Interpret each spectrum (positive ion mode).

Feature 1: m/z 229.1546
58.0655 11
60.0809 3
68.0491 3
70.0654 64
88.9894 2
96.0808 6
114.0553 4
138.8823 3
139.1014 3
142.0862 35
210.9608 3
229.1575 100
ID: Fragments with one fitting formula: 142.0862 C7H12NO2+, 114.0553 C5H8NO2+, 96.0808 C6H10N+, 70.0654 C4H8N+, 60.0809 C3H10N+, 58.0655 C3H8N+. Possible markers: 70.0654 (proline immonium). Elutes at 7.0 min.

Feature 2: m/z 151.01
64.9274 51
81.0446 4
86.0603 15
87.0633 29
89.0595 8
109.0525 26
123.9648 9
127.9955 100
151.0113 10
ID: No confident match or formula. Elutes at 7.0 min.

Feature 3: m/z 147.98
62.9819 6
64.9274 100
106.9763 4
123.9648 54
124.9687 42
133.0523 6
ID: Reads as inorganic or metal-containing ion. (p = 0.80). Elutes at 7.1 min.

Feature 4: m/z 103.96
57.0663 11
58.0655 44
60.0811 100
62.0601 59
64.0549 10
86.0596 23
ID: Unassigned. Elutes at 7.1 min.

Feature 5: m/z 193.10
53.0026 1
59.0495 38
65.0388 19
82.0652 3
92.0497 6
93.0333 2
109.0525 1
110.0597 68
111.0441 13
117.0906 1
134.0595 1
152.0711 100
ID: Fragments with one fitting formula: 65.0388 C5H5+, 59.0495 C3H7O+. Elutes at 7.1 min.

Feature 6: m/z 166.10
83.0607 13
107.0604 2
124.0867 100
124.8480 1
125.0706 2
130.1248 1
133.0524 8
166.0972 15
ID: Unassigned. Elutes at 7.1 min.

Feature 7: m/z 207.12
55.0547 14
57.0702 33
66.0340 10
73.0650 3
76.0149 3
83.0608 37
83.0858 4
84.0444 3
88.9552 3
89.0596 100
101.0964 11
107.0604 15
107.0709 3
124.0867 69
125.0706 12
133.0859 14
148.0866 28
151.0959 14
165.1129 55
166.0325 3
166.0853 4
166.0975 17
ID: Fragments with one fitting formula: 133.0859 C6H13O3+, 125.0706 C6H9N2O+, 124.0867 C6H10N3+, 66.0340 C4H4N+, 57.0702 C4H9+, 55.0547 C4H7+. Elutes at 7.1 min.

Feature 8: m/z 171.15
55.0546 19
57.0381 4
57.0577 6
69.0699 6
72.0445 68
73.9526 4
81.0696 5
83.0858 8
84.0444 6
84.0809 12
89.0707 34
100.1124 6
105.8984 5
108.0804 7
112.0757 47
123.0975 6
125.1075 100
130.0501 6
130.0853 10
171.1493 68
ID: Fragments with one fitting formula: 125.1075 C7H13N2+, 112.0757 C6H10NO+, 100.1124 C6H14N+, 89.0707 C3H9N2O+, 84.0809 C5H10N+, 84.0444 C4H6NO+, 83.0858 C6H11+, 72.0445 C3H6NO+, 69.0699 C5H9+, 55.0546 C4H7+. Elutes at 7.1 min.

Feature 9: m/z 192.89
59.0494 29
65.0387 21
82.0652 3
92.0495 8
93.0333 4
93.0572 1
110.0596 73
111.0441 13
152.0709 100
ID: No confident match or formula. Elutes at 7.1 min.

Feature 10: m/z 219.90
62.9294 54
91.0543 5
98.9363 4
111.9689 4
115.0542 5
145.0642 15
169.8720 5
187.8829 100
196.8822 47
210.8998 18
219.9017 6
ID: Reads as inorganic or metal-containing ion. (p = 0.80). Elutes at 7.1 min.

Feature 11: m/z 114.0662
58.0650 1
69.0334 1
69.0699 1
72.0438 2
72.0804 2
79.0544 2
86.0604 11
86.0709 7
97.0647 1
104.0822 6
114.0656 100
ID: Fragments with one fitting formula: 97.0647 C6H9O+, 86.0709 C3H8N3+, 86.0604 C4H8NO+, 72.0438 C3H6NO+, 69.0699 C5H9+, 69.0334 C4H5O+, 58.0650 C3H8N+. Elutes at 7.1 min.

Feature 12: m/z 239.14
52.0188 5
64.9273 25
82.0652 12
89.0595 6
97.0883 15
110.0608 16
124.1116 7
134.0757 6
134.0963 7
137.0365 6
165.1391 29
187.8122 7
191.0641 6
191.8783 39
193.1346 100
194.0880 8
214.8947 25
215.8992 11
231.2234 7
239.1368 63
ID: Fragments with one fitting formula: 165.1391 C10H17N2+, 134.0963 C9H12N+, 124.1116 C8H14N+, 89.0595 C4H9O2+, 82.0652 C5H8N+. Elutes at 7.2 min.

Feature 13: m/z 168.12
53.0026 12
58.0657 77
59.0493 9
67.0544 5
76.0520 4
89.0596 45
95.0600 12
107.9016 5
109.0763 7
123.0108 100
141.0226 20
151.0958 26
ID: Unknown. Elutes at 7.2 min.

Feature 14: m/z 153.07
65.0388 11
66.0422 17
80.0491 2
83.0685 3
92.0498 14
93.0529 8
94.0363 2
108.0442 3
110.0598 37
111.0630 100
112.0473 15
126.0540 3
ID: No confident match or formula. Elutes at 7.2 min.

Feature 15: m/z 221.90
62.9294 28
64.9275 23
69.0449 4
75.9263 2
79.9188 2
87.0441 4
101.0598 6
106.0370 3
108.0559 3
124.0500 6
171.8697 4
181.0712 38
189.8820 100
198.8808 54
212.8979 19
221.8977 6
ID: Reads as inorganic or metal-containing ion. This scan alone may not settle the call. (p = 0.78). Elutes at 7.2 min.

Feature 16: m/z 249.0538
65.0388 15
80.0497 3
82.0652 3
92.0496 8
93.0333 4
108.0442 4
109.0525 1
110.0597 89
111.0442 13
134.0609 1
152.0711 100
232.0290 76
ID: Fragments with one fitting formula: 152.0711 C8H10NO2+, 111.0442 C6H7O2+, 110.0597 C6H8NO+, 92.0496 C6H6N+, 65.0388 C5H5+. Elutes at 7.2 min.

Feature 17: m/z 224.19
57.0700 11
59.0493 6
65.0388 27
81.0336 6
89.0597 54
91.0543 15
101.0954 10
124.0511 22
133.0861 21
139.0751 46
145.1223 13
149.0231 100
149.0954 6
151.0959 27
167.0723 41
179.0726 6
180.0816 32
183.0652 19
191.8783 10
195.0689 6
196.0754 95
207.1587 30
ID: No annotation. Elutes at 7.2 min.

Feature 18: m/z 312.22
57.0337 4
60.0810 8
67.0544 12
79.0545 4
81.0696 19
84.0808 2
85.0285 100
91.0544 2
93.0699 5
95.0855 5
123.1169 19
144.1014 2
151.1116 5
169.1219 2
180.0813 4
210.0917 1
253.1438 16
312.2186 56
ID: Fragments with one fitting formula: 123.1169 C9H15+, 95.0855 C7H11+, 85.0285 C4H5O2+, 81.0696 C6H9+, 67.0544 C5H7+, 60.0810 C3H10N+. Possible markers: 85.0285 (the acylcarnitine marker). Elutes at 7.2 min.

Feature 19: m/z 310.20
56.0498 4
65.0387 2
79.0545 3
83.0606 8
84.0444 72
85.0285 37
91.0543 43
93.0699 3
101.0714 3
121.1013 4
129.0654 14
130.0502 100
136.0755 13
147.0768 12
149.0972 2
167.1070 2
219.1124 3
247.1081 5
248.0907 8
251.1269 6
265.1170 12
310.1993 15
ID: Fragments with one fitting formula: 136.0755 C8H10NO+, 130.0502 C5H8NO3+, 91.0543 C7H7+, 85.0285 C4H5O2+, 84.0444 C4H6NO+, 83.0606 C4H7N2+. Possible markers: 91.0543 (benzyl or tropylium), 84.0444 (glutamate or glutamine fragment). Elutes at 7.2 min.

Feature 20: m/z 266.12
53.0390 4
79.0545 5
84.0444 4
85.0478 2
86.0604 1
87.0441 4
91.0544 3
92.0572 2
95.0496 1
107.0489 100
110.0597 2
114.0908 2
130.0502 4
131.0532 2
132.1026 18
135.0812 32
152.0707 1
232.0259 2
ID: Fragments with one fitting formula: 107.0489 C7H7O+. Elutes at 7.2 min.

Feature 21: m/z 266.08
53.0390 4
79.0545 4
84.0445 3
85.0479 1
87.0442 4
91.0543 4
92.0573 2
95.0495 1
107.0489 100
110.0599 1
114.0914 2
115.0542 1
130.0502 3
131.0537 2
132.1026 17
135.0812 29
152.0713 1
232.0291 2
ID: Fragments with one fitting formula: 107.0489 C7H7O+. Elutes at 7.2 min.

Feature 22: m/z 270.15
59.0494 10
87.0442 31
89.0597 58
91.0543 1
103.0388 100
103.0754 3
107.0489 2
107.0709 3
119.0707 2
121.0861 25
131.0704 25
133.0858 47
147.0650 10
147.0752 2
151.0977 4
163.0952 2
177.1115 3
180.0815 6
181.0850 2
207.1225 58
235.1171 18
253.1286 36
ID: Fragments with one fitting formula: 133.0858 C6H13O3+, 121.0861 C5H13O3+, 89.0597 C4H9O2+, 87.0442 C4H7O2+, 59.0494 C3H7O+. Possible markers: 133.0858 (polyethylene glycol unit), 89.0597 (polyethylene glycol unit). Elutes at 7.2 min.

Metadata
Species: Homo sapiens
Instrument: Q Exactive
Extract: chloroform/methanol/water (1:3:1)
Material: urine
Smoking: ExSmoker
Clinical group: resistant hypertension patients
Method: pHILIC, Q Exactive, positive mode MS/MS
Project: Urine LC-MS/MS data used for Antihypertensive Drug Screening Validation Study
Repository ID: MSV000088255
